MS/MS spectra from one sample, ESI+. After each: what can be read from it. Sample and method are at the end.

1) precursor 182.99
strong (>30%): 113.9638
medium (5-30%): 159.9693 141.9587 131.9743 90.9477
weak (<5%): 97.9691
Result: Likely inorganic or metal-containing ion. It comes off at 168 s.

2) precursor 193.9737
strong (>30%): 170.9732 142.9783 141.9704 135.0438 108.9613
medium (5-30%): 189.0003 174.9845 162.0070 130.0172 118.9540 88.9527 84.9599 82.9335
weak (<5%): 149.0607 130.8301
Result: Likely inorganic or metal-containing ion. It comes off at 45 s.

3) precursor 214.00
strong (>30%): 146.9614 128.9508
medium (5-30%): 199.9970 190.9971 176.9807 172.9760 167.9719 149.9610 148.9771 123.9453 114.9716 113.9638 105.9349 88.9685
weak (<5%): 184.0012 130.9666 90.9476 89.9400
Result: Likely inorganic or metal-containing ion. It comes off at 40 s.

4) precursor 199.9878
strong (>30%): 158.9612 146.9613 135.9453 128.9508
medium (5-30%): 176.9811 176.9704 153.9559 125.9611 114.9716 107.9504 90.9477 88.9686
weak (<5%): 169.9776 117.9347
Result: Likely inorganic or metal-containing ion. It comes off at 324 s.

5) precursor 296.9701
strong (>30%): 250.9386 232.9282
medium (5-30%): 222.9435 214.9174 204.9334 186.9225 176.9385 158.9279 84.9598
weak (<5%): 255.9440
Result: Likely inorganic or metal-containing ion. It comes off at 44 s.

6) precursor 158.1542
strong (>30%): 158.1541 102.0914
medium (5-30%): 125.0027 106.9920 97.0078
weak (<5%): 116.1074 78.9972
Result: No annotation. It comes off at 481 s.

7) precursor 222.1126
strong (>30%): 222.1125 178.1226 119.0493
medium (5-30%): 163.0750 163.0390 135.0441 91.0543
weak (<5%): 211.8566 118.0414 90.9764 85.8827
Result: Unknown. It comes off at 327 s.

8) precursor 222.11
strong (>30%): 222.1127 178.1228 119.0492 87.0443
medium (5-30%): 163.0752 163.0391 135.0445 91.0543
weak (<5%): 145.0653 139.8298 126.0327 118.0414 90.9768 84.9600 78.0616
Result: Unassigned. It comes off at 433 s.

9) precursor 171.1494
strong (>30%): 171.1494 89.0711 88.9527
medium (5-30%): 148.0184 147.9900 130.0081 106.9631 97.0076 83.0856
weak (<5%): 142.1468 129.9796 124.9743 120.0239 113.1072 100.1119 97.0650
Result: Unassigned. It comes off at 408 s.

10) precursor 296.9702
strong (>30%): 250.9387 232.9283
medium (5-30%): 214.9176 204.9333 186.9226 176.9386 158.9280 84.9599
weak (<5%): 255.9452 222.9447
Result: Likely inorganic or metal-containing ion. It comes off at 361 s.

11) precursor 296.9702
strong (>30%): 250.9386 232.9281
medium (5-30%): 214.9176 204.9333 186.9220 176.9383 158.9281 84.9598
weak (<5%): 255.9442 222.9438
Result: Likely inorganic or metal-containing ion. It comes off at 333 s.

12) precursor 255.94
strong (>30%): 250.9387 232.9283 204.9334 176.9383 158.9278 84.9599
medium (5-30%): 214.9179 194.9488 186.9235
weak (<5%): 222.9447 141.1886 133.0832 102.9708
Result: Likely inorganic or metal-containing ion. It comes off at 296 s.

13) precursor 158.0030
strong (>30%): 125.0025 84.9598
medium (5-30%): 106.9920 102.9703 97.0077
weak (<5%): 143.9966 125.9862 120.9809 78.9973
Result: Reads as calcium adduct ion (CaC6H4N3+). It comes off at 42 s.

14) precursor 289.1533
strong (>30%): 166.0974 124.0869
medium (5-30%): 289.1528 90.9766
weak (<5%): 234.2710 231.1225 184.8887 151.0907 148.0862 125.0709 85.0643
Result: Not annotated. It comes off at 615 s.

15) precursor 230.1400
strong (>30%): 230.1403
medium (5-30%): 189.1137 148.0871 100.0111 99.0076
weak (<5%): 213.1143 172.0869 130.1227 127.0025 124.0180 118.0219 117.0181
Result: No annotation. It comes off at 607 s.

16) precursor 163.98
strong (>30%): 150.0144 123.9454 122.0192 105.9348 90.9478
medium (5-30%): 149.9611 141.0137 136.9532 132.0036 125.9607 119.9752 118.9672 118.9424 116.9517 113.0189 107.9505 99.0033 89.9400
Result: Likely inorganic or metal-containing ion. It comes off at 50 s.

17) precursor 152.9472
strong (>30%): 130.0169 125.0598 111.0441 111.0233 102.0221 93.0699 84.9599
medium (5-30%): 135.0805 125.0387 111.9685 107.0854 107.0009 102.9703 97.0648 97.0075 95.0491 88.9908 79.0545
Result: No confident match or formula. It comes off at 45 s.

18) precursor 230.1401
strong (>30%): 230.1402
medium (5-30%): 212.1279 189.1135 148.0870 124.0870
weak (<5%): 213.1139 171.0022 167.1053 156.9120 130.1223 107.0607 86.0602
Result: No annotation. It comes off at 40 s.

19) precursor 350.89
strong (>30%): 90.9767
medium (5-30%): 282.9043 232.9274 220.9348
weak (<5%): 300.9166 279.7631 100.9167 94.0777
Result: Likely inorganic or metal-containing ion. It comes off at 44 s.

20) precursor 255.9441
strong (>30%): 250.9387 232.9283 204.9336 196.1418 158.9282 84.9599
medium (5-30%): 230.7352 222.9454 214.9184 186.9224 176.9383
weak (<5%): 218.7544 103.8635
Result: Likely inorganic or metal-containing ion. It comes off at 503 s.

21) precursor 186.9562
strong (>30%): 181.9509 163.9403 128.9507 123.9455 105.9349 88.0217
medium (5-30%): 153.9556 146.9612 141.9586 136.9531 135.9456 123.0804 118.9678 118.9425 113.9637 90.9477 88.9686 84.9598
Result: Likely inorganic or metal-containing ion. It comes off at 139 s.

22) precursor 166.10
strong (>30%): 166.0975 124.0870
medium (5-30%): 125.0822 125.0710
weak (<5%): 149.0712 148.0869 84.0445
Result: No annotation. It comes off at 584 s.

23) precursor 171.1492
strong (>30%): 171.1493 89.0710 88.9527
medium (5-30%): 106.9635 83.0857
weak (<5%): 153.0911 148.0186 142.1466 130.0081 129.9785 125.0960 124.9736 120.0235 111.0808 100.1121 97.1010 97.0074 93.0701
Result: No confident match or formula. It comes off at 533 s.

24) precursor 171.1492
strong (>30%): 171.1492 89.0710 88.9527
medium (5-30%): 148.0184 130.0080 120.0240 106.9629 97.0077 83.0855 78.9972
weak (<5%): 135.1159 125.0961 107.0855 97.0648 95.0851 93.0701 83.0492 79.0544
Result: No confident match or formula. It comes off at 138 s.

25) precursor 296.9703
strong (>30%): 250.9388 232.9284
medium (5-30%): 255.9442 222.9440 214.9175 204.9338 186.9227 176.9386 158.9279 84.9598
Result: Likely inorganic or metal-containing ion. It comes off at 406 s.

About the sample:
Instrument: Q Exactive
Run type: blank
Project: Coral Reef DOM - HRAMP
Tags: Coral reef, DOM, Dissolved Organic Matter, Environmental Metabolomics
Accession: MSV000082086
